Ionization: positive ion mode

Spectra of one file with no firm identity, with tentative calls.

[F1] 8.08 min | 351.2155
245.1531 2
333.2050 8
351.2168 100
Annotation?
Ion formula probably C18H32NaO5+.
Peaks:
351.2168 = precursor
333.2050 = C18H30NaO4+ loss of H2O
245.1531 = C16H21O2+ loss of C2H11NaO3

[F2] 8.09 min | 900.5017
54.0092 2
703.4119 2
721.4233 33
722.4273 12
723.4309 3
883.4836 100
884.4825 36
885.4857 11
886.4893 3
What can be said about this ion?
Ion formula probably C45H74NO17+. This scan alone may not settle the call.

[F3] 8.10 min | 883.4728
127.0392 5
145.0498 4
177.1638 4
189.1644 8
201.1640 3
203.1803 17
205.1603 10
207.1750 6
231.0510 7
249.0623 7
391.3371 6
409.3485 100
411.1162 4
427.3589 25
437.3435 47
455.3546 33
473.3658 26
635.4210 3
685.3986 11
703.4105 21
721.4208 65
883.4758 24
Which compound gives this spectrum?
C45H71O17+; most likely C45H70O17 as [M+H]+. No structure assigned. Class: Prenol lipids.
Peaks:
883.4758 = precursor
703.4105 = C32H63O16+ loss of C13H8O
473.3658 = C30H49O4+
455.3546 = C30H47O3+
437.3435 = C30H45O2+
427.3589 = C29H47O2+
409.3485 = C29H45O+
391.3371 = C29H43+
231.0510 = C9H11O7+
207.1750 = C14H23O+
203.1803 = C15H23+
189.1644 = C14H21+
127.0392 = C6H7O3+

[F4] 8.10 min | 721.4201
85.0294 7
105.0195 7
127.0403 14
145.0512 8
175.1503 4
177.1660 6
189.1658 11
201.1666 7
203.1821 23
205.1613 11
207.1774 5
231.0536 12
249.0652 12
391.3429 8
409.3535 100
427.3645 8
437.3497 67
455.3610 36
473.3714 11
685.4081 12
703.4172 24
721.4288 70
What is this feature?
Low-mass fragments fit 145.0512 C7H5N4+, 85.0294 C4H5O2+. No formula scored well. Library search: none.

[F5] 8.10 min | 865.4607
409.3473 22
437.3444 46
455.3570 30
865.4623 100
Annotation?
Ion formula probably C45H69O16+. Class: Prenol lipids.
Peaks:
865.4623 = precursor
437.3444 = C30H45O2+
409.3473 = C29H45O+

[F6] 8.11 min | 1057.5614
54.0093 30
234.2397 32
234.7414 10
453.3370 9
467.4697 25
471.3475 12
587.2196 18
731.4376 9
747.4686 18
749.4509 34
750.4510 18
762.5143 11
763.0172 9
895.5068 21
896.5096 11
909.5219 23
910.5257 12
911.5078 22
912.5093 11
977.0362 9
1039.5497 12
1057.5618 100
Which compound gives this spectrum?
Mass differences fit H2O to 1039.5497, C6H10O5 to 895.5068. No formula scored well. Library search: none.

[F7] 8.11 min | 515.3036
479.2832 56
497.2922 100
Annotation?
C30H43O7+; most likely C30H42O7 as [M+H]+. No structure assigned. This scan alone may not settle the call.
Peaks:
497.2922 = C30H41O6+ loss of H2O

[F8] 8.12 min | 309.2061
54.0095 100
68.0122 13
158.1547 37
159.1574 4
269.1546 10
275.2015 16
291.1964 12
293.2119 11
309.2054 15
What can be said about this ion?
Mass differences fit H2O to 291.1964. Low-mass fragments fit 158.1547 C9H20NO+. No formula scored well. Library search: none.

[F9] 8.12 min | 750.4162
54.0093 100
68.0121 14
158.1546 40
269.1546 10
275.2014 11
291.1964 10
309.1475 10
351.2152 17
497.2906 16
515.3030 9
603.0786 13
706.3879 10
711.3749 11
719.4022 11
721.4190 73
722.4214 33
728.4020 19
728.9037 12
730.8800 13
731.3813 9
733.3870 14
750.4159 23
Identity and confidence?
Mass differences fit NH3 to 733.3870. Low-mass fragments fit 158.1546 C9H20NO+. No formula scored well. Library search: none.

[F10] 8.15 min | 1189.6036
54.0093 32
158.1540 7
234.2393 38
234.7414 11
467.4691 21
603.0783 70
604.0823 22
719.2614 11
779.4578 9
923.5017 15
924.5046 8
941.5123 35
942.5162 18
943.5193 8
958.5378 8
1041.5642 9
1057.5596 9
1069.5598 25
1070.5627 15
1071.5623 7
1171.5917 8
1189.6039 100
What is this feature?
Ion formula C58H93O25+; adduct and structure open. Class: Prenol lipids. This scan alone may not settle the call.
Candidates, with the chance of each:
0.30 Chrysanthellin B, CC1OC(OC2C(O)COC(OC3C(C)OC(OC4C(OC(=O)C56CCC(C)(C)CC5C5=CCC7C8(C)CCC(OC9OC(CO)C(O)C(O)C9O)C(C)(CO)C8CCC7(C)C5(C)CC6O)OCC(O)C4O)C(O)C3O)C2O)C(O)C(O)C1O as [M+H-H2O]+
0.25 Yemuoside YM10, C=C1CCC2(C(=O)OC3OC(COC4OC(CO)C(OC5OC(C)C(O)C(O)C5O)C(O)C4O)C(O)C(O)C3O)CCC3(C)C(=CCC4C5(C)CCC(OC6OCC(O)C(O)C6OC6OC(C)C(O)C(O)C6O)C(C)(C)C5CCC43C)C2C1 as [M+H]+
0.07 CC1OC(OC2C(O)COC(OC3C(C)OC(OC4C(OC(=O)C56CCC(C)(C)CC5C5=CCC7C8(C)CC(O)C(OC9OC(CO)C(O)C(O)C9O)C(C)(CO)C8CCC7(C)C5(C)CC6)OCC(O)C4O)C(O)C3O)C2O)C(O)C(O)C1O as [M+H-H2O]+
0.38 none of these
Peaks:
1189.6039 = precursor
1171.5917 = C58H91O24+ loss of H2O
1070.5627 = C54H86O21+•
1069.5598 = C54H85O21+ loss of C4H8O4
1057.5596 = C53H85O21+ loss of C5H8O4
1041.5642 = C53H85O20+ loss of C5H8O5
958.5378 = C45H82O21+•
942.5162 = C48H78O18+•
941.5123 = C48H77O18+
923.5017 = C48H75O17+
779.4578 = C42H67O13+
719.2614 = C28H47O21+

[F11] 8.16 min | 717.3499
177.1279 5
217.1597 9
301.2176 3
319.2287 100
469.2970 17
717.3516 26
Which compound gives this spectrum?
Formula candidates: C38H53O13+, score 0.72. The first would be C38H52O13 as [M+H]+. If C38H53O13+: peaks explained: 469.2970 C29H41O5+, 319.2287 C20H31O3+, 217.1597 C15H21O+, 177.1279 C12H17O+. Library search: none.

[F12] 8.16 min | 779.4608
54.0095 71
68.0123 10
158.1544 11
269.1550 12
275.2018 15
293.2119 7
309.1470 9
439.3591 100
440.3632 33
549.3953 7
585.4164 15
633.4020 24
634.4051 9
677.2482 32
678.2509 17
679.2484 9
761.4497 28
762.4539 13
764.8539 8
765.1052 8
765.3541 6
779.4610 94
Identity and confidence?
Ion formula probably C42H67O13+.
Peaks:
779.4610 = precursor
761.4497 = C42H65O12+ loss of H2O
633.4020 = C36H57O9+ loss of C6H10O4
585.4164 = C36H57O6+ loss of C6H10O7
549.3953 = C36H53O4+
439.3591 = C30H47O2+
293.2119 = C18H29O3+
275.2018 = C18H27O2+
269.1550 = C18H21O2+

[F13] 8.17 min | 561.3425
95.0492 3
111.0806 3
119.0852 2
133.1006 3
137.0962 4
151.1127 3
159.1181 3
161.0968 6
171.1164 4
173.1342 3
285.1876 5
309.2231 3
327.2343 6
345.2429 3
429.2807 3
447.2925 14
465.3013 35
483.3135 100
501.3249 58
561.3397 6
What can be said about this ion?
C32H49O8+; most likely C32H48O8 as [M+H]+. No structure assigned. Class: Steroids and steroid derivatives.
Candidates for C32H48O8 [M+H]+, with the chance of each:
0.21 Cucurbitacin q1, CC(=O)OC(C)(C)C=CC(=O)C(C)(O)C1C(O)CC2(C)C3CC=C4C(CC(O)C(O)C4(C)C)C3(C)C(=O)CC12C
0.10 Cucurbitacin c, CC(=O)OC(C)(C)C=CC(=O)C(C)(O)C1C(O)CC2(C)C3CC=C4C(CCC(O)C4(C)C)C3(CO)C(=O)CC12C
0.69 none of these
Peaks:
561.3397 = precursor
483.3135 = C30H43O5+ loss of C2H6O3
465.3013 = C30H41O4+ loss of C2H8O4
447.2925 = C30H39O3+ loss of C2H10O5
171.1164 = C13H15+
161.0968 = C11H13O+
137.0962 = C9H13O+

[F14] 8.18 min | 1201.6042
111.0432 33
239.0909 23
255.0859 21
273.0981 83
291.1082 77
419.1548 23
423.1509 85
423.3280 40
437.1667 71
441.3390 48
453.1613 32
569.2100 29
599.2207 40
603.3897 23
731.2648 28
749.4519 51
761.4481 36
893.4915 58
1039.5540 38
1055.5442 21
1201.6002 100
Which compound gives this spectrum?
Ion formula probably C59H93O25+.
Candidates, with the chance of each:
0.08 CC1OC2OC3C(OCC(O)C3O)OC(=O)C34CCC(C)(C)CC3C3=CCC5C6(C)CC(O)C(OC7OC(CO)C(O)C(O)C7OC7OC(COC(=O)CC(C)(O)CC(=O)OC1C(O)C2O)C(O)C(O)C7O)C(C)(C)C6CCC5(C)C3(C)CC4 as [M+H]+
0.03 Virgaureasaponin I, CC1OC(OC2C(O)COC(OC3C(C)OC(OC4C(OC(=O)C56CCC(C)(C)CC5C5=CCC7C8(C)CC(O)C(OC9OC(CO)C(O)C(O)C9O)C(C)(CO)C8CCC7(C)C5(C)CC6O)OC(C)C(O)C4O)C(O)C3O)C2O)C(O)C(O)C1O as [M+H-2H2O]+
0.89 none of these
Peaks:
1201.6002 = precursor
1055.5442 = C53H83O21+ loss of C6H10O4
893.4915 = C47H73O16+
761.4481 = C42H65O12+
731.2648 = C29H47O21+
453.1613 = C18H29O13+
441.3390 = C29H45O3+
437.1667 = C18H29O12+
423.3280 = C29H43O2+
423.1509 = C17H27O12+
419.1548 = C18H27O11+
291.1082 = C12H19O8+
273.0981 = C12H17O7+
255.0859 = C12H15O6+
239.0909 = C12H15O5+

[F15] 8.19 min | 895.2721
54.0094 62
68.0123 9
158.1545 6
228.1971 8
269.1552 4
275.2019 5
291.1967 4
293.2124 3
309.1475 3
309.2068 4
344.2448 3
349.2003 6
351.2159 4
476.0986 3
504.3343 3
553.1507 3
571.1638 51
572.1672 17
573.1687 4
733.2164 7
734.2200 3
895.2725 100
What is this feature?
Mass differences fit C6H10O5 to 733.2164, C12H20O10 to 571.1638. Low-mass fragments fit 158.1545 C9H20NO+. No formula scored well. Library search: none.

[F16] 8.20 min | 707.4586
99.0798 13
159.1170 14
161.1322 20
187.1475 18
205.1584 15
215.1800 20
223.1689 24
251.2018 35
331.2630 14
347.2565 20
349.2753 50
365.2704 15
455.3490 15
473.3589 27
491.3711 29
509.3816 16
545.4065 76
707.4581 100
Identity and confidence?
Mass differences fit C6H10O5 to 545.4065. Low-mass fragments fit 161.1322 C12H17+, 159.1170 C12H15+. No formula scored well. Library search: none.

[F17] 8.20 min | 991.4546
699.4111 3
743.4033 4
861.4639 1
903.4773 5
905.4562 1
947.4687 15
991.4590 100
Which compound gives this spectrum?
Ion formula probably C48H72NaO20+. This ion alone may not settle the call.

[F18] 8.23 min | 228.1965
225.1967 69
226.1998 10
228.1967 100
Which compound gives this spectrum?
Ion formula C13H26NO2+; adduct and structure open. This scan alone may not settle the call.

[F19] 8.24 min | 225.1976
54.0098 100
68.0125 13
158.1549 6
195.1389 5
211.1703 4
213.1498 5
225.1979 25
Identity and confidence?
[M+H]+ of C13H24N2O: Dicyclohexylurea, O=C(NC1CCCCC1)NC1CCCCC1. This scan alone may not settle the call.
Candidates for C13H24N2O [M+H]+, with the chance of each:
0.93 Dicyclohexylurea, O=C(NC1CCCCC1)NC1CCCCC1
0.07 none of these
Peaks:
225.1979 = precursor
158.1549 = C9H20NO+ loss of C4H5N
68.0125 = C3H2NO+ loss of C10H23N

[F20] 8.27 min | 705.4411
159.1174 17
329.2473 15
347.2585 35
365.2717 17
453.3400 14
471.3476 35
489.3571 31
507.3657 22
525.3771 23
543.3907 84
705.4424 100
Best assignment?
Mass differences fit C6H12O6 to 525.3771. Low-mass fragments fit 159.1174 C12H15+. No formula scored well. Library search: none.

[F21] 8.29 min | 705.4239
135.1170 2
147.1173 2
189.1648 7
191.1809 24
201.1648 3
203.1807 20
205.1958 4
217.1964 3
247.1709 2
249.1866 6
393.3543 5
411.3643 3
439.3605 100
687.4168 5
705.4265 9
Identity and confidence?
C39H61O11+; most likely C39H60O11 as [M+H]+. No structure assigned.

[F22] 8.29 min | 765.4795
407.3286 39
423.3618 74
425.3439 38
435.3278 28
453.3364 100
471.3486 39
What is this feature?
Ion formula probably C42H69O12+.
Peaks:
471.3486 = C30H47O4+
453.3364 = C30H45O3+
435.3278 = C30H43O2+
425.3439 = C29H45O2+
423.3618 = C30H47O+
